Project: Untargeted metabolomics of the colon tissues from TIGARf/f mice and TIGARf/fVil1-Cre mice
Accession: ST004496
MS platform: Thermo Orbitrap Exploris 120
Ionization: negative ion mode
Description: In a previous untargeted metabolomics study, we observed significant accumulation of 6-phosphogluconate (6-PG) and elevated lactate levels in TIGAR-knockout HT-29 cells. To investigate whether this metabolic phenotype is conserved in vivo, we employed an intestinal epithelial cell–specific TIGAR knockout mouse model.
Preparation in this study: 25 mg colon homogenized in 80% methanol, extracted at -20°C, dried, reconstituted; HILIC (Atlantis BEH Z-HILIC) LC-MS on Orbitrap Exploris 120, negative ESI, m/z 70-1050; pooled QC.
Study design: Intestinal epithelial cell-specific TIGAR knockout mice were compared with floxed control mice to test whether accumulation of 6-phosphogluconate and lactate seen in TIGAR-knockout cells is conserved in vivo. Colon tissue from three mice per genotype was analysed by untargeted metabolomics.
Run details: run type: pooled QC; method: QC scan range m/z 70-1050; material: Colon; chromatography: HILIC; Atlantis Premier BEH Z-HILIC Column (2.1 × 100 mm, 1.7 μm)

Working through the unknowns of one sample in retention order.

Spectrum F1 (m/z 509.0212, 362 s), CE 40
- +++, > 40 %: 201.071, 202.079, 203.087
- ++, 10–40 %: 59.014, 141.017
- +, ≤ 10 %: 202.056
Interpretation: Reads as copper adduct ion (CuC15H18N4O12-). Estimated probability 0.65.

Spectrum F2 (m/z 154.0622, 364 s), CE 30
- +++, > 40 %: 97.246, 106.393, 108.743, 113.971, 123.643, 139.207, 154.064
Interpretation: The ion is C6H8N3O2-. This scan alone may not settle the call. Much of the strong signal is not assigned to this ion.

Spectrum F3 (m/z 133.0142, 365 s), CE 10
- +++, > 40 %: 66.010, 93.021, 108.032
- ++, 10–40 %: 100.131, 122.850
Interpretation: Tentative composition C4H5O5-.

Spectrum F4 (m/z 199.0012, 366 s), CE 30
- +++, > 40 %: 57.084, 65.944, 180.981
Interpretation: Tentative composition C4H8O7P-. Much of the strong signal is not assigned to this ion. The spectrum may be mixed.

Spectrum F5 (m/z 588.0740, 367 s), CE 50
- +++, > 40 %: 201.072, 202.079, 203.087
- ++, 10–40 %: 78.959 [O3P-]
- +, ≤ 10 %: 158.926, 260.876
Interpretation: [M-H]- of C16H25N5O15P2; a weak lead is GDP-L-fucose, CC1OC(OP(=O)(O)OP(=O)(O)OCC2OC(n3cnc4c(=O)[nH]c(N)nc43)C(O)C2O)C(O)C(O)C1O or something close to it. Class: Purine nucleotides. Estimated probability 0.61.
Possible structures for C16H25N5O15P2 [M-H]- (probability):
- GDP-L-fucose, CC1OC(OP(=O)(O)OP(=O)(O)OCC2OC(n3cnc4c(=O)[nH]c(N)nc43)C(O)C2O)C(O)C(O)C1O, p=0.61
- not listed, p=0.39

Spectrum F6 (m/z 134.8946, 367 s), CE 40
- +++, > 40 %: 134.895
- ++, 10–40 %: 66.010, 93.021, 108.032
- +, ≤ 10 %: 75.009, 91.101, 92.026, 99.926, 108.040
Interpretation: No formula scored well. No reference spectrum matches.

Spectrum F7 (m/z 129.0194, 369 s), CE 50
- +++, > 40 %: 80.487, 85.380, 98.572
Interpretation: Tentative composition C5H5O4-. This scan alone may not settle the call. Much of the strong signal is not assigned to this ion. The spectrum may be mixed.

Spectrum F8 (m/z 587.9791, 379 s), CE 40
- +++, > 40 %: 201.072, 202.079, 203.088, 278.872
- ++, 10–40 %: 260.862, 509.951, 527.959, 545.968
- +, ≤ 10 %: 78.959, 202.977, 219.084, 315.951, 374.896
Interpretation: Reads as inorganic or metal-containing ion. Estimated probability 0.80.

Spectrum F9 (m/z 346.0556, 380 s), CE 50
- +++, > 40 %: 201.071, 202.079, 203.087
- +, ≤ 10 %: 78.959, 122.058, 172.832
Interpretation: Tentative composition C10H13N5O7P-. Much of the strong signal is not assigned to this ion.

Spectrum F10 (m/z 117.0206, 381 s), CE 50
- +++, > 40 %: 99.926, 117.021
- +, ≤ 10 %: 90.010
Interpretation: Reads as inorganic or metal-containing ion. Estimated probability 0.65. The spectrum may be mixed.

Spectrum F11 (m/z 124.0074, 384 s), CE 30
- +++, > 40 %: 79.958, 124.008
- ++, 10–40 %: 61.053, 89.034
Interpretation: C2H6NO3S-; most likely C2H7NO3S as [M-H]-. No structure assigned. The spectrum may be mixed.

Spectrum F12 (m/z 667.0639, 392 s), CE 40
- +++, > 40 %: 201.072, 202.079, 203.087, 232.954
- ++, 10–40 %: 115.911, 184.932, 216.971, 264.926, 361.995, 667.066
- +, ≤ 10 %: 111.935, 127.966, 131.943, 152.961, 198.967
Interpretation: Reads as inorganic or metal-containing ion. Estimated probability 0.80.

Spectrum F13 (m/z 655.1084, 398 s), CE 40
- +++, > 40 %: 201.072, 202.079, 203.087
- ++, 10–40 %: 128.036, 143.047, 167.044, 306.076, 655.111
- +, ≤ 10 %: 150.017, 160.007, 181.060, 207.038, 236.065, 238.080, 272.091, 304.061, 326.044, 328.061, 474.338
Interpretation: Small ions: 143.047 C5H7N2O3-, 128.036 C5H6NO3-. No formula scored well. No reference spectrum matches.

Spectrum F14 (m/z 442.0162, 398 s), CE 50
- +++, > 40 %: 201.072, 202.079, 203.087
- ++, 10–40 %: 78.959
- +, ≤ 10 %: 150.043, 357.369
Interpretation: Reads as copper adduct ion (CuC14H19O12-). Estimated probability 0.54.

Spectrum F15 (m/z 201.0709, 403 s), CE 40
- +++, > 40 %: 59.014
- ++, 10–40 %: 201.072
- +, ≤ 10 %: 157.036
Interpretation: The ion is C8H15N2P2-. May be an in-source fragment. Much of the strong signal is not assigned to this ion. The spectrum may be mixed.

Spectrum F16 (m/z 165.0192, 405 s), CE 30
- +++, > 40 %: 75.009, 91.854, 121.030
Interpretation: C8H5O4-; most likely C8H6O4 as [M-H]-. No structure assigned. The spectrum may be mixed.

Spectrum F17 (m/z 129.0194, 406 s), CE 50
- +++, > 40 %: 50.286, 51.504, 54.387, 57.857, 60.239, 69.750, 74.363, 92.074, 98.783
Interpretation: Tentative composition C5H5O4-. This scan alone may not settle the call. Much of the strong signal is not assigned to this ion. The spectrum may be mixed.

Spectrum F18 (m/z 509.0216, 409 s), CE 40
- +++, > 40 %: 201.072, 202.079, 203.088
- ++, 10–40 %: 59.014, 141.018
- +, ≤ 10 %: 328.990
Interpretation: Reads as copper adduct ion (CuC15H18N4O12-). Estimated probability 0.65.

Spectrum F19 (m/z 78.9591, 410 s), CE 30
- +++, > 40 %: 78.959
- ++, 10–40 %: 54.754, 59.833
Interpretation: The ion is O3P-. May be an in-source fragment.

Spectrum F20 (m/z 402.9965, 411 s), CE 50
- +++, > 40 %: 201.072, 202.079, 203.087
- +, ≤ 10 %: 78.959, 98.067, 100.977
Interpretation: Candidate ion formulas, none certain: C17H13BrClN4O- 0.47; C20H13Cl2O3S- 0.37. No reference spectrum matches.

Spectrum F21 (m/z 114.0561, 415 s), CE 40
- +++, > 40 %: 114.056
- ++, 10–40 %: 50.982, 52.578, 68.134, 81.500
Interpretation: Tentative composition C5H8NO2-. This scan alone may not settle the call.

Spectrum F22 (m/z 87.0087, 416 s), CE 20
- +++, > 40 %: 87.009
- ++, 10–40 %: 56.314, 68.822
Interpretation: The ion is C3H3O3-. May be an in-source fragment.
